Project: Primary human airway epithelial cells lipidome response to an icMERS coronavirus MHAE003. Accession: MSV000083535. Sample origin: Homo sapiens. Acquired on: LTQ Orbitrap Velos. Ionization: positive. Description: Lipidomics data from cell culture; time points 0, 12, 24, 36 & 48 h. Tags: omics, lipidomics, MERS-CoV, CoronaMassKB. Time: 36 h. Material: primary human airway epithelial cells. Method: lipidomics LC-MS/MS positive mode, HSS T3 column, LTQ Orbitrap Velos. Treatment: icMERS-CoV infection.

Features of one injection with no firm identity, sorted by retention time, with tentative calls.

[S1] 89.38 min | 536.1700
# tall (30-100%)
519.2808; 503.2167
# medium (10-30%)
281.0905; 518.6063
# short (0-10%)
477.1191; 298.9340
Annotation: Reads as siloxane background ion. This scan alone may not settle the call.

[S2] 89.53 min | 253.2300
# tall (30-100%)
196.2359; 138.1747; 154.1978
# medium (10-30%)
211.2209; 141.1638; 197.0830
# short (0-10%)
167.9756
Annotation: Losses from the precursor: C2H2O to 211.2209.

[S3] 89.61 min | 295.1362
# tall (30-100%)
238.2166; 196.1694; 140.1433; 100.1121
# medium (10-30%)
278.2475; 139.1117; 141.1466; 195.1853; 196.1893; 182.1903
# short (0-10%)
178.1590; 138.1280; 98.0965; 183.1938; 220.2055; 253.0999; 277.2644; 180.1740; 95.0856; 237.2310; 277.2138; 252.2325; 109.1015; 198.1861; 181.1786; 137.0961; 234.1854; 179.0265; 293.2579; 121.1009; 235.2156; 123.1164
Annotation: Fragments with one fitting formula: 100.1121 C6H14N+, 98.0965 C6H12N+.
